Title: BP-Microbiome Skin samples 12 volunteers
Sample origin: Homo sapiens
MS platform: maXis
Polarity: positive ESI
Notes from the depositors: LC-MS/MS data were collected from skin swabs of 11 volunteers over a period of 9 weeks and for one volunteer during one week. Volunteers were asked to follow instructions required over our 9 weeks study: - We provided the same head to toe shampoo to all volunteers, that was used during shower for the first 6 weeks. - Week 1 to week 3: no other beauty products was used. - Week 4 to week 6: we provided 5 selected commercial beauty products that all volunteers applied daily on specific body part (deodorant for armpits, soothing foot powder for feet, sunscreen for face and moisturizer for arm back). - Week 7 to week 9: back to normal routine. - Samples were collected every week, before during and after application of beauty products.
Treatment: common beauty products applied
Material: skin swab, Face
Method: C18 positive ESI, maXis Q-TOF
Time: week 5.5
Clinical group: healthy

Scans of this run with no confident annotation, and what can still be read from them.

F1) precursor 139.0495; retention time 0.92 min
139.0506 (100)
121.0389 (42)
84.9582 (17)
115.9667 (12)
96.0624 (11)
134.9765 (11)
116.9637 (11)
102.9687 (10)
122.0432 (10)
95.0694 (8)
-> Tentative composition C6H7N2O2+.

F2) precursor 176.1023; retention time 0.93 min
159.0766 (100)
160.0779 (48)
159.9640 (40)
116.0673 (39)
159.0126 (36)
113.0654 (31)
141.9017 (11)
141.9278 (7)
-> Composition C6H14N3O3+; not identified further. A better scan would help confirm this. Much of the strong signal is not assigned to this ion.

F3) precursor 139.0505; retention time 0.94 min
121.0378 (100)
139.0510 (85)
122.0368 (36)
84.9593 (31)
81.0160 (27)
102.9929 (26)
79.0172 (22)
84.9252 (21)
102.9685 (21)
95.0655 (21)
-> Composition C6H7N2O2+; not identified further. A better scan would help confirm this.

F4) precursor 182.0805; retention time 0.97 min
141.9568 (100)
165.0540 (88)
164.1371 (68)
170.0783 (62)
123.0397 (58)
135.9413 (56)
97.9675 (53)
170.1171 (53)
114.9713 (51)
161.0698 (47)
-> Tentative composition C9H12NO3+. Much of the strong signal is not assigned to this ion.

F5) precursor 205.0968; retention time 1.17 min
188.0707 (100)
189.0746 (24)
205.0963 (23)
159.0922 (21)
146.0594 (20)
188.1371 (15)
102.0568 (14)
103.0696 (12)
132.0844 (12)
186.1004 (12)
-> C11H13N2O2+; most likely C11H12N2O2 as [M+H]+. No structure assigned.
Candidates for C11H12N2O2 [M+H]+, with the chance of each: Tryptophan, NC(Cc1c[nH]c2ccccc12)C(=O)O: 0.22; something else: 0.78
Peak formulas, by exact mass: 146.0594 C9H8NO+ loss of C2H5NO; 159.0922 C10H11N2+ loss of CH2O2; 188.0707 C11H10NO2+ loss of NH3; 205.0963 C11H13N2O2+ (precursor)

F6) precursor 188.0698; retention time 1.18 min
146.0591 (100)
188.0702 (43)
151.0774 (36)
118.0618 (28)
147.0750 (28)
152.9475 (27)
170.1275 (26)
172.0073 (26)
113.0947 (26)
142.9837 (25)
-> Tentative composition C11H10NO2+. Much of the strong signal is not assigned to this ion.

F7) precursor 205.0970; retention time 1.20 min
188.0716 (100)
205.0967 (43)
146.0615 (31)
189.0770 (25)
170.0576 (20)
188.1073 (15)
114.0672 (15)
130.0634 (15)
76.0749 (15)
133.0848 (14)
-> Tentatively 2-(1H-indol-3-ylmethylamino)acetic acid, O=C(O)CNCc1c[nH]c2ccccc12 (C11H12N2O2, [M+H]+).
Candidates for C11H12N2O2 [M+H]+, with the chance of each: 2-(1H-indol-3-ylmethylamino)acetic acid, O=C(O)CNCc1c[nH]c2ccccc12: 0.57; Tryptophan, NC(Cc1c[nH]c2ccccc12)C(=O)O: 0.08; something else: 0.35
Peak formulas, by exact mass: 188.0716 C11H10NO2+ loss of NH3; 205.0967 C11H13N2O2+ (precursor)

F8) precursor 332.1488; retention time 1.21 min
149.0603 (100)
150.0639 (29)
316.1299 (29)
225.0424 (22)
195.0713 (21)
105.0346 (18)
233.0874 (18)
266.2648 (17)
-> C18H22NO5+; most likely C18H18O5 as [M+NH4]+. No structure assigned. A better scan would help confirm this.
Candidates for C18H18O5 [M+NH4]+, with the chance of each: Diethylene glycol dibenzoate, O=C(OCCOCCOC(=O)c1ccccc1)c1ccccc1: 0.32; something else: 0.68
Peak formulas, by exact mass: 105.0346 C7H5O+; 149.0603 C9H9O2+

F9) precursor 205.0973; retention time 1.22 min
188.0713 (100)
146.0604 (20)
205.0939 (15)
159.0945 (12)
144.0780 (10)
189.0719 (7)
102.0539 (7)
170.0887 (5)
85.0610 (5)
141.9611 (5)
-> [M+H]+ of C11H12N2O2, probably Tryptophan, NC(Cc1c[nH]c2ccccc12)C(=O)O. Class: Indoles and derivatives. A better scan would help confirm this.
Candidates for C11H12N2O2 [M+H]+, with the chance of each: Tryptophan, NC(Cc1c[nH]c2ccccc12)C(=O)O: 0.87; something else: 0.13
Peak formulas, by exact mass: 102.0539 C4H8NO2+; 146.0604 C9H8NO+ loss of C2H5NO; 188.0713 C11H10NO2+ loss of NH3

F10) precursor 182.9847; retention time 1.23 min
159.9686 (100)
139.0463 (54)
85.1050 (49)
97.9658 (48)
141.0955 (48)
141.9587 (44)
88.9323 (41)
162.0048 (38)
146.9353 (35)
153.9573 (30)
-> Reads as inorganic or metal-containing ion. A better scan would help confirm this.

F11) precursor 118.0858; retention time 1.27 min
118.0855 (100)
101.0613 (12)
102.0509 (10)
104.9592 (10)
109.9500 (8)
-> Tentative composition C5H12NO2+. A better scan would help confirm this.

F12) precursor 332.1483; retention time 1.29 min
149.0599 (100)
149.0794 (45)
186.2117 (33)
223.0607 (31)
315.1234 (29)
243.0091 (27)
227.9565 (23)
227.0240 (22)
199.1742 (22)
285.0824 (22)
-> Tentative composition C18H22NO5+. A better scan would help confirm this.
Candidates for C18H18O5 [M+NH4]+, with the chance of each: Diethylene glycol dibenzoate, O=C(OCCOCCOC(=O)c1ccccc1)c1ccccc1: 0.27; something else: 0.73
Peak formulas, by exact mass: 149.0599 C9H9O2+; 149.0794 C6H13O4+; 223.0607 C11H11O5+; 315.1234 C18H19O5+ loss of NH3

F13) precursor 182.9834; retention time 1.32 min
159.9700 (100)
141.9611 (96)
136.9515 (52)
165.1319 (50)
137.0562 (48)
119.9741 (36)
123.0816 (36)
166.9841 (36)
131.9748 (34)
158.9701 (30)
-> Reads as inorganic or metal-containing ion. A better scan would help confirm this.

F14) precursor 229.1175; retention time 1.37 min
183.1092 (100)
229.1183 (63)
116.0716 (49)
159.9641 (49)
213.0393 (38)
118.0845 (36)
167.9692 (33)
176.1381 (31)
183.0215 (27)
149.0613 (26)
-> Composition C10H17N2O4+; not identified further. A better scan would help confirm this.

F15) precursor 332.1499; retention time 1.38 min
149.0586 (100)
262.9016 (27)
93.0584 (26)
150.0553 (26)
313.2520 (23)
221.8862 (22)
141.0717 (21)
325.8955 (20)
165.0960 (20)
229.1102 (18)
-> Composition C18H22NO5+; not identified further. A better scan would help confirm this.
Peak formulas, by exact mass: 149.0586 C9H9O2+; 150.0553 C8H8NO2+

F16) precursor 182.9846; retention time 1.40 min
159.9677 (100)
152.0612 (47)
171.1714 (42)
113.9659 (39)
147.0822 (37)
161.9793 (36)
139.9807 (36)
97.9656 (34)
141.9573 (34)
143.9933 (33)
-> Reads as inorganic or metal-containing ion. A better scan would help confirm this.

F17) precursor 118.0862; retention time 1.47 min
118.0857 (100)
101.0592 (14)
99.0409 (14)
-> Tentative composition C5H12NO2+.
Peak formulas, by exact mass: 101.0592 C5H9O2+ loss of NH3; 118.0857 C5H12NO2+ (precursor)

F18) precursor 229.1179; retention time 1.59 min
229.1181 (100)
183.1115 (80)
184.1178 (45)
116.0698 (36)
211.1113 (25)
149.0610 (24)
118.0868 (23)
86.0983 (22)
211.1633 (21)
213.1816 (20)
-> Composition C10H17N2O4+; not identified further. A better scan would help confirm this.

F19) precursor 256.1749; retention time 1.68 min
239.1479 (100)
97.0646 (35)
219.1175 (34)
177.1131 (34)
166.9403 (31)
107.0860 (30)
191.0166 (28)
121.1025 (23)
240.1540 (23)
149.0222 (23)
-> [M+NH4]+ of C10H22O6, probably pentaethylene glycol, OCCOCCOCCOCCOCCO. A better scan would help confirm this.
Candidates for C10H22O6 [M+NH4]+, with the chance of each: pentaethylene glycol, OCCOCCOCCOCCOCCO: 0.82; something else: 0.18
Peak formulas, by exact mass: 97.0646 C6H9O+; 107.0860 C8H11+; 121.1025 C9H13+; 177.1131 C8H17O4+ loss of C2H9NO2; 239.1479 C10H23O6+ loss of NH3

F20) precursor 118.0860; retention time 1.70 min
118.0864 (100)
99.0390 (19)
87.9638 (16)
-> Tentative composition C5H12NO2+. A better scan would help confirm this.

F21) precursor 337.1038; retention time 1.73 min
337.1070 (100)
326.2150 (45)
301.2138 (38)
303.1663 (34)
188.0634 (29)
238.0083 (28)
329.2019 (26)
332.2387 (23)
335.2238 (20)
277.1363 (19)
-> Tentative composition C18H18NaO5+. Another ion of the same compound would help confirm this. Much of the strong signal is not assigned to this ion.

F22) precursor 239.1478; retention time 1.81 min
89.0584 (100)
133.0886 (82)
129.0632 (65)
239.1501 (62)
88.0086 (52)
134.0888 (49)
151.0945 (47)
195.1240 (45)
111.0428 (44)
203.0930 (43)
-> Composition C10H23O6+; not identified further. A better scan would help confirm this. Much of the strong signal is not assigned to this ion.

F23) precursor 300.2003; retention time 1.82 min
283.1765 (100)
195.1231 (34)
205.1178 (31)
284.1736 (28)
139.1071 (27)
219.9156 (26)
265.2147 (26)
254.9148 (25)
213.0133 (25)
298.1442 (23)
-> Tentative composition C12H30NO7+. A better scan would help confirm this. Much of the strong signal is not assigned to this ion.

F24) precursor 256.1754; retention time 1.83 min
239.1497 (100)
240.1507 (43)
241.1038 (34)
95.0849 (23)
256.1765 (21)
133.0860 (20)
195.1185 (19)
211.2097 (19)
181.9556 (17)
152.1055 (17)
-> Composition C10H26NO6+; not identified further. A better scan would help confirm this.

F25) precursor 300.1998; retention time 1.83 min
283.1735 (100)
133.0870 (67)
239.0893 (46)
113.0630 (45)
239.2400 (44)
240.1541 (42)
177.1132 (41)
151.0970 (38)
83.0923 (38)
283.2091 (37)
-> Tentative composition C12H30NO7+. A better scan would help confirm this. Much of the strong signal is not assigned to this ion.

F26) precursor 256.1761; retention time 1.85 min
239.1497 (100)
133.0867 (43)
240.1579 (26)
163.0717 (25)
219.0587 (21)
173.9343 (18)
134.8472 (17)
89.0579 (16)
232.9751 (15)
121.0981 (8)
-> [M+NH4]+ of C10H22O6, probably pentaethylene glycol, OCCOCCOCCOCCOCCO. A better scan would help confirm this.
Candidates for C10H22O6 [M+NH4]+, with the chance of each: pentaethylene glycol, OCCOCCOCCOCCOCCO: 0.82; something else: 0.18
Peak formulas, by exact mass: 133.0867 C6H13O3+; 239.1497 C10H23O6+ loss of NH3

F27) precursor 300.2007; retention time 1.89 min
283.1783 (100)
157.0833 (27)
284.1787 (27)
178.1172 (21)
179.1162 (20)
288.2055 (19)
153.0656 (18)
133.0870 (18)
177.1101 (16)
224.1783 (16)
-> Composition C12H30NO7+; not identified further. A better scan would help confirm this.

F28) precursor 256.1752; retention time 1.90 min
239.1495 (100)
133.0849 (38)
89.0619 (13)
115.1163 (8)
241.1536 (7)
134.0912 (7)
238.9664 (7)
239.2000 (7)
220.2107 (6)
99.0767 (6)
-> [M+NH4]+ of C10H22O6, probably pentaethylene glycol, OCCOCCOCCOCCOCCO. A better scan would help confirm this.
Candidates for C10H22O6 [M+NH4]+, with the chance of each: pentaethylene glycol, OCCOCCOCCOCCOCCO: 0.82; something else: 0.18
Peak formulas, by exact mass: 133.0849 C6H13O3+; 239.1495 C10H23O6+ loss of NH3

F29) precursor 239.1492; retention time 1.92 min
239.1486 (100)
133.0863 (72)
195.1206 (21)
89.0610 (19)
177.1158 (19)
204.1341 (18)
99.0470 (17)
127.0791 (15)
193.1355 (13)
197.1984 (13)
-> Composition C10H23O6+; not identified further. A better scan would help confirm this.

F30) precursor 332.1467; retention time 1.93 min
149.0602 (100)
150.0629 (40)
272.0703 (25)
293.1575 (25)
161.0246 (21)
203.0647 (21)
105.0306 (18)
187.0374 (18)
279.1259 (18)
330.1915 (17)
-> Tentative composition C18H22NO5+. A better scan would help confirm this. Much of the strong signal is not assigned to this ion.
